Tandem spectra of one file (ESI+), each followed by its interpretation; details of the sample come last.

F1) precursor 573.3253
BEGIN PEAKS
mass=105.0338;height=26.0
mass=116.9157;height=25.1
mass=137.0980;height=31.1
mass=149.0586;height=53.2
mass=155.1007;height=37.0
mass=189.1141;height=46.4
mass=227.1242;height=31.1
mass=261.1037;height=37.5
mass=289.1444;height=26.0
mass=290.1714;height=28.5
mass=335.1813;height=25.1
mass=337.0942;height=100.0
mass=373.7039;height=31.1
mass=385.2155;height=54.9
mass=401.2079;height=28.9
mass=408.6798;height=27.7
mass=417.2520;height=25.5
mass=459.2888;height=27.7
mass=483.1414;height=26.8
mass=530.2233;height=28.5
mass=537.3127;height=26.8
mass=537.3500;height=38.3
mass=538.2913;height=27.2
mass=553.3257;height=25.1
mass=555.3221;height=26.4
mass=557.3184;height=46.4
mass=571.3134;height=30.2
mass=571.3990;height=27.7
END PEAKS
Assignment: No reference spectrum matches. No formula scored well. Mass differences fit H2O + NH3 to 538.2913, HCl to 537.3500. It comes off at 5.6 min.

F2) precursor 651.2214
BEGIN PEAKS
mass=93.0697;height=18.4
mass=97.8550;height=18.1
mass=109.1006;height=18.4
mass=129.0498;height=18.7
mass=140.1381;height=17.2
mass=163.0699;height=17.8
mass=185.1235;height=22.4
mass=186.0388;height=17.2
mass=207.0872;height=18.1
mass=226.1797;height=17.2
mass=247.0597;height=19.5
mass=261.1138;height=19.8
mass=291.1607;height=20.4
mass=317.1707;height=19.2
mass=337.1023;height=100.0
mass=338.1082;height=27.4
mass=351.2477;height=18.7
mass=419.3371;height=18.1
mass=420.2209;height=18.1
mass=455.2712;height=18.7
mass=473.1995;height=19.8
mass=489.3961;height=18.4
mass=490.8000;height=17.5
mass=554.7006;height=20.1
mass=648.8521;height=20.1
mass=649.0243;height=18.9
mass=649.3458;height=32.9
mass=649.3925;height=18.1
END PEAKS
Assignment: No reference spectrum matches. No formula scored well. Small ions: 109.1006 C8H13+, 93.0697 C7H9+. It comes off at 5.6 min.

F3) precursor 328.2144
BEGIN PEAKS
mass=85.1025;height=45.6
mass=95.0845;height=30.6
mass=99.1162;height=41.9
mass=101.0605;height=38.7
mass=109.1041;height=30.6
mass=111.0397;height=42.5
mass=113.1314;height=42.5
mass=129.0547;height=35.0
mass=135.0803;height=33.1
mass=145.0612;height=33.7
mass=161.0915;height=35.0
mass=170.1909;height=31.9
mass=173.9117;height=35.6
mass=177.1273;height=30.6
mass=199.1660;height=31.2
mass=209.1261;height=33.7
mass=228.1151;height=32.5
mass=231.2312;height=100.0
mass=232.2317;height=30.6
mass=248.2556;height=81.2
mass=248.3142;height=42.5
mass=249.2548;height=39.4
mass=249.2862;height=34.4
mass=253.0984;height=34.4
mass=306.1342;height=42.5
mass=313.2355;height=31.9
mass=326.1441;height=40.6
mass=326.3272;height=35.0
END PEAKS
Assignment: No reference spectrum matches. No formula scored well. Small ions: 170.1909 C11H24N+, 113.1314 C8H17+, 101.0605 C5H9O2+, 99.1162 C7H15+. It comes off at 5.8 min.

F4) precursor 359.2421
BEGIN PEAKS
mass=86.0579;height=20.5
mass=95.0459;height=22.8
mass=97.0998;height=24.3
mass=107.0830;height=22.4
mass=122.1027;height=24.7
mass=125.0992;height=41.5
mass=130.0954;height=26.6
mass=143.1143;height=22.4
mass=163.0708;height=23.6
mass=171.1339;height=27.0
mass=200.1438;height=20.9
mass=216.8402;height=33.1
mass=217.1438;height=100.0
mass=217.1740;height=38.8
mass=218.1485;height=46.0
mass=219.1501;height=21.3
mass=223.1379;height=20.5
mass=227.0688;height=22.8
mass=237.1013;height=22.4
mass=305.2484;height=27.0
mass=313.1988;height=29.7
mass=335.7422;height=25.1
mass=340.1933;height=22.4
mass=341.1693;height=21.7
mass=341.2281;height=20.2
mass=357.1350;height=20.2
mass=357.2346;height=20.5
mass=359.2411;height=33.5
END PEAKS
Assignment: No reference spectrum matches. No formula scored well. Mass differences fit C2H6O to 313.1988. Small ions: 97.0998 C7H13+. It comes off at 5.9 min.

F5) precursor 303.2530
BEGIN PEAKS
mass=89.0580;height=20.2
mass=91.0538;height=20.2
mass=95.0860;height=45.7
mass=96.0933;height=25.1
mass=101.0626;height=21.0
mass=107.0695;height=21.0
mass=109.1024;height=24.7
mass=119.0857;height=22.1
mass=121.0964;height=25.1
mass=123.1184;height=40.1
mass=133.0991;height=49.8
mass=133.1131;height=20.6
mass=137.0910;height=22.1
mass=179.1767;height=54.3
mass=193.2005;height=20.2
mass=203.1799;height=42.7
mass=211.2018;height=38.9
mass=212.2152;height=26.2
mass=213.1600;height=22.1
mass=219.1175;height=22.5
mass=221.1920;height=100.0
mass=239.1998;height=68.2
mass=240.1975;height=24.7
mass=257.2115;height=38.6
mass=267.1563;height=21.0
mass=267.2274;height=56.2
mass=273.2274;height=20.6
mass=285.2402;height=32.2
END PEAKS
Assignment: Composition C17H35O4+; not identified further. This scan alone may not settle the call. Much of the strong signal is not assigned to this ion. It comes off at 6.0 min.

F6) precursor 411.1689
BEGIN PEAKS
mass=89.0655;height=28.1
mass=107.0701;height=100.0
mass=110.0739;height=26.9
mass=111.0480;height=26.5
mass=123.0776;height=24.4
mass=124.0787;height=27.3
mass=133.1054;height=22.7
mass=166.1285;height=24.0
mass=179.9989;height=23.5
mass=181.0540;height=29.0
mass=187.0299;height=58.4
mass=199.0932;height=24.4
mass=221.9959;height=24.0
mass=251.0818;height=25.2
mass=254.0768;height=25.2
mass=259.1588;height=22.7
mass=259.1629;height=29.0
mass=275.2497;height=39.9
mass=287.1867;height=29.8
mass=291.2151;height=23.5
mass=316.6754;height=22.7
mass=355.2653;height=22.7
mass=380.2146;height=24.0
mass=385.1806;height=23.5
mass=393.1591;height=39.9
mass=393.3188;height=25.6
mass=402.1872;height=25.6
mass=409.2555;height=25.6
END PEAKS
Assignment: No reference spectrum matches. No formula scored well. Mass differences fit H2O to 393.1591. Small ions: 107.0701 C4H11O3+. It comes off at 6.0 min.

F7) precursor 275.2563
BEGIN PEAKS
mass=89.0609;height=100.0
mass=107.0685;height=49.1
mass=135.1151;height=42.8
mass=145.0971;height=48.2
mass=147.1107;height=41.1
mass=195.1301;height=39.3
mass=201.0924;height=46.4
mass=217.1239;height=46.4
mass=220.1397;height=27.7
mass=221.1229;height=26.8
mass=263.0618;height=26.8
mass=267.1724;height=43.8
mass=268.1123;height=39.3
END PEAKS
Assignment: Ion formula probably C16H35O3+. This scan alone may not settle the call. Much of the strong signal is not assigned to this ion. It comes off at 6.0 min.

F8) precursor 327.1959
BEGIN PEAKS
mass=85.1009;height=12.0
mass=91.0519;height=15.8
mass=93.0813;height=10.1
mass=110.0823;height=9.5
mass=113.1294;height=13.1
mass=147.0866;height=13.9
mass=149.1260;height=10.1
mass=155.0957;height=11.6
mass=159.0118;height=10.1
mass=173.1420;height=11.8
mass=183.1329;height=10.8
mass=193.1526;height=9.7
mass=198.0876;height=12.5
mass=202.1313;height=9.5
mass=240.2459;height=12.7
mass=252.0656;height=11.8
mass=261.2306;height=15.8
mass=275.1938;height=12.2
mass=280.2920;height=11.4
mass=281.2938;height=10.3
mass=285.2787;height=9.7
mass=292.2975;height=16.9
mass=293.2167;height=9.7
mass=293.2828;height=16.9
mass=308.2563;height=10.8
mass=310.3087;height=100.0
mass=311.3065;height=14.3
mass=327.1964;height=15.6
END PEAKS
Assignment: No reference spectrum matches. No formula scored well. Small ions: 85.1009 C6H13+. It comes off at 6.1 min.

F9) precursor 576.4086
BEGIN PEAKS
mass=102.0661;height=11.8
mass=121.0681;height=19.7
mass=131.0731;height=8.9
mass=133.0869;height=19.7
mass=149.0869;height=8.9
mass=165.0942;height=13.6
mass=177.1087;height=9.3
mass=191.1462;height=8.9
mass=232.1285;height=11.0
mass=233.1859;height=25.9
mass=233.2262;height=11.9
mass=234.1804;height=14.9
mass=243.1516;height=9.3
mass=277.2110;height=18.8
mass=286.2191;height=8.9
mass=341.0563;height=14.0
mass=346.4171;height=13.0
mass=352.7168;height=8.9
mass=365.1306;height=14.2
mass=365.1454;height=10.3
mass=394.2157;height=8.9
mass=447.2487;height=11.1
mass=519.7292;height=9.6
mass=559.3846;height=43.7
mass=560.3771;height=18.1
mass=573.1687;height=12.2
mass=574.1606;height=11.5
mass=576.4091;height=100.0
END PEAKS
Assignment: Ion formula probably C30H58NO9+. It comes off at 6.2 min.

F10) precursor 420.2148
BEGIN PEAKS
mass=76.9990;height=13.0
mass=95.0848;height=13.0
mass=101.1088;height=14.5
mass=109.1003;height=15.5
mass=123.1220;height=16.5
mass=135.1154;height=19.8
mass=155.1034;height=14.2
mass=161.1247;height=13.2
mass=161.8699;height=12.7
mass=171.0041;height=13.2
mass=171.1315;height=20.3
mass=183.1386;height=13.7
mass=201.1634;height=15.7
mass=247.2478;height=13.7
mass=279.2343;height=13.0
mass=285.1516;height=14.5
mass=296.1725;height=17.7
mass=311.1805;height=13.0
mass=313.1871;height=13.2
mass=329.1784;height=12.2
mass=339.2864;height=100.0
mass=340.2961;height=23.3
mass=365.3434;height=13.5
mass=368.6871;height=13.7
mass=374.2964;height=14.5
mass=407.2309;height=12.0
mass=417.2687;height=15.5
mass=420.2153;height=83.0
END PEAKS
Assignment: Ion formula probably C24H31NNaO4+. Another ion of the same compound would help confirm this. Much of the strong signal is not assigned to this ion. It comes off at 7.3 min.

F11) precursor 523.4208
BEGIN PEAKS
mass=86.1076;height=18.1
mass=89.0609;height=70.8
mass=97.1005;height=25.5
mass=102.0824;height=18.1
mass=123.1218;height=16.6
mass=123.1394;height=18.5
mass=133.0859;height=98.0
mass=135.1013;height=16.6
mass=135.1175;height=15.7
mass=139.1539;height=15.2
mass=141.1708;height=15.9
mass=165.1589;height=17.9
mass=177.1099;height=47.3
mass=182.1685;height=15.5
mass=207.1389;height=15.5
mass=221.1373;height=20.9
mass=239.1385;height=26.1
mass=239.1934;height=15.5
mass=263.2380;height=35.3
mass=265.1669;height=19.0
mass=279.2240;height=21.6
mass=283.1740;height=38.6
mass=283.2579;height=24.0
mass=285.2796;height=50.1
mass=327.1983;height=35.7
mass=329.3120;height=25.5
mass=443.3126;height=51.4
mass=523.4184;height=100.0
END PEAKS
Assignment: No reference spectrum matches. No formula scored well. Small ions: 135.1175 C10H15+, 135.1013 C6H15O3+, 97.1005 C7H13+. It comes off at 7.5 min.

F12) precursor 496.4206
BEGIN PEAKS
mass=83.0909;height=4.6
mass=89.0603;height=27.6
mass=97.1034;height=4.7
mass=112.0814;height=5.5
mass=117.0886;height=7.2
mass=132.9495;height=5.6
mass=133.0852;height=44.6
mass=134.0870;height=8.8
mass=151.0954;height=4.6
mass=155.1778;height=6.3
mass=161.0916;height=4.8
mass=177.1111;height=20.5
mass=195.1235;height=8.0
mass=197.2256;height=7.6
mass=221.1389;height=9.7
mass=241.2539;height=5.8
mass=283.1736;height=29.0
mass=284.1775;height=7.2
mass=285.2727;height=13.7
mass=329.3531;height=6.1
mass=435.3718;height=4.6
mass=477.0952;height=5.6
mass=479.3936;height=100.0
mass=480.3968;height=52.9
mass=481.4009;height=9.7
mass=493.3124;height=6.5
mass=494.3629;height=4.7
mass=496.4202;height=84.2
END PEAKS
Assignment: [M+NH4]+ of C26H54O7; a weak lead is 3,6,9,12,15,18-Hexaoxadotriacontan-1-ol, CCCCCCCCCCCCCCOCCOCCOCCOCCOCCOCCO or something close to it. Likely class: Organooxygen compounds. It comes off at 7.5 min.
Annotated peaks: m/z 151.0954 C6H15O4+; m/z 155.1778 C11H23+; m/z 195.1235 C8H19O5+; m/z 197.2256 C14H29+; m/z 283.1736 C12H27O7+; m/z 479.3936 C26H55O7+ (loss of NH3); m/z 496.4202 C26H58NO7+ precursor
Ranked candidates for C26H54O7 [M+NH4]+: 64% 3,6,9,12,15,18-Hexaoxadotriacontan-1-ol, CCCCCCCCCCCCCCOCCOCCOCCOCCOCCOCCO; 36% not listed

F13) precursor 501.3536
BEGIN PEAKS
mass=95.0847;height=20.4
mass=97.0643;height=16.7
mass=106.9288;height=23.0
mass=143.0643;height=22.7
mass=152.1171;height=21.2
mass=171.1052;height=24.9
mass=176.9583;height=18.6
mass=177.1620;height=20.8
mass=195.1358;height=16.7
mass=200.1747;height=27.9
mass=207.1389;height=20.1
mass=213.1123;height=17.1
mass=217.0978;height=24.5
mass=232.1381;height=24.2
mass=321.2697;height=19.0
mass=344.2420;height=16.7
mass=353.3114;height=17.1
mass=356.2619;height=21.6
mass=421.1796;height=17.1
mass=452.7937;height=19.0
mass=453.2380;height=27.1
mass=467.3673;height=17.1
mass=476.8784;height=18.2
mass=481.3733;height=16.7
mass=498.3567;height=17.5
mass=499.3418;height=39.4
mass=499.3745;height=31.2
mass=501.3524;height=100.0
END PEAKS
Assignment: Composition C26H54KO6+; not identified further. Another ion of the same compound would help confirm this. Much of the strong signal is not assigned to this ion. It comes off at 8.2 min.

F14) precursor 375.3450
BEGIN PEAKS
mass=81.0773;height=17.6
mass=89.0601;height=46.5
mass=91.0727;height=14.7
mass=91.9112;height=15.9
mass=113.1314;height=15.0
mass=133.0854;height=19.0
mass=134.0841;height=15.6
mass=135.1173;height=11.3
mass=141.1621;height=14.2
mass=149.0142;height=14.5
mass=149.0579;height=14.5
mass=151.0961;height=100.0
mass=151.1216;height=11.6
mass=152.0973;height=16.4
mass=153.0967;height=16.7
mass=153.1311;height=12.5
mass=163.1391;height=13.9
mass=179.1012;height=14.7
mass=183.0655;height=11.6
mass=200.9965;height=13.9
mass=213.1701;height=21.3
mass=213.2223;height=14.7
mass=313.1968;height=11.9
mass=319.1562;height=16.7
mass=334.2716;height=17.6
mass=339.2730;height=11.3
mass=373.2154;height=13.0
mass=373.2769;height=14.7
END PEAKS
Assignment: Likely formula C22H46O4 ([M+H]+, ion C22H47O4+). Much of the strong signal is not assigned to this ion. It comes off at 8.2 min.

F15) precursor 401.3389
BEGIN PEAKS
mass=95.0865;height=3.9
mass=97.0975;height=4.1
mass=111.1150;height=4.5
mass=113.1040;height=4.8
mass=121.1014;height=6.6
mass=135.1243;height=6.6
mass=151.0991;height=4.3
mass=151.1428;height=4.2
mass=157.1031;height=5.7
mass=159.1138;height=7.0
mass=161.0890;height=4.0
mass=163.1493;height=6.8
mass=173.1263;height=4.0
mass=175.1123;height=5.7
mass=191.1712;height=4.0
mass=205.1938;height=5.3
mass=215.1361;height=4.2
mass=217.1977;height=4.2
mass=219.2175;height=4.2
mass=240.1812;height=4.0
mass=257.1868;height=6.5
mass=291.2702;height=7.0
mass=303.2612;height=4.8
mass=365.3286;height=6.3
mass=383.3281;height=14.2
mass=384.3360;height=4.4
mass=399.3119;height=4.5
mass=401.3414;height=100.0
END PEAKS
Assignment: Ion formula probably C27H45O2+. It comes off at 8.3 min.

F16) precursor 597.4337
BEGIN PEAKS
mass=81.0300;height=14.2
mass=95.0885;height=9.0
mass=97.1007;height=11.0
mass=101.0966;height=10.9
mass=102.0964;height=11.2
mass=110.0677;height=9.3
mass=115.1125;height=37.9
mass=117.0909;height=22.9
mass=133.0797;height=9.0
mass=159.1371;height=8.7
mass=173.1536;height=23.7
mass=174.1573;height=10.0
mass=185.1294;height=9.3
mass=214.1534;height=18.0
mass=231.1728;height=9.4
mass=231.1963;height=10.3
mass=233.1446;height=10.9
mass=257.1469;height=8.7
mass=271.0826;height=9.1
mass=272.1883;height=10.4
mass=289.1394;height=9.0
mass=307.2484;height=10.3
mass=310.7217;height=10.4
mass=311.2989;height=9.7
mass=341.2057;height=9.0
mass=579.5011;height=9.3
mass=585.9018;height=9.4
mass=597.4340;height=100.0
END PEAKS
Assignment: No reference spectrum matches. No formula scored well. Small ions: 115.1125 C7H15O+, 101.0966 C6H13O+, 97.1007 C7H13+. It comes off at 8.9 min.

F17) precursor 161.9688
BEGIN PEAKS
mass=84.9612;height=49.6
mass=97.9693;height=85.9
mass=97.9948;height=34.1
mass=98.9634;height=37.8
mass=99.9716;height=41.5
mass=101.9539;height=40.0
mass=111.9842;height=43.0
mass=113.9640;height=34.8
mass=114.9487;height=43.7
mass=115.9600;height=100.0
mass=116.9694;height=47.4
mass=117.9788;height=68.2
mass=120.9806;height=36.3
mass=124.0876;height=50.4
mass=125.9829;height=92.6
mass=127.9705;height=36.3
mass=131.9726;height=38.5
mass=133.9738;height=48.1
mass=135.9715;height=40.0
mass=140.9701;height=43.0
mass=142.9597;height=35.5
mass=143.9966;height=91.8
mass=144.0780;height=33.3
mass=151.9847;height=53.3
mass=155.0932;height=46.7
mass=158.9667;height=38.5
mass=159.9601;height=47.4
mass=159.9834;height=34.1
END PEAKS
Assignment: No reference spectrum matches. No formula scored well. Mass differences fit CO to 133.9738, CO2 to 117.9788. It comes off at 10.0 min.

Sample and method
Organism: Homo sapiens
MS platform: maXis
Preparation in this study: Moist swabs (50% ethanol) extracted in ethanol-water 1:1; reverse phase C18 LC, positive electrospray on a maXis Impact HD QTOF; amitriptyline as internal standard.
Extract: ethanol-water (1:1)
Method: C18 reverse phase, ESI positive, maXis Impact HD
Clinical group: healthy
Material: skin swab, middle finger
Title: Forensic study, swabs of hands and objects, 80 volunteers.
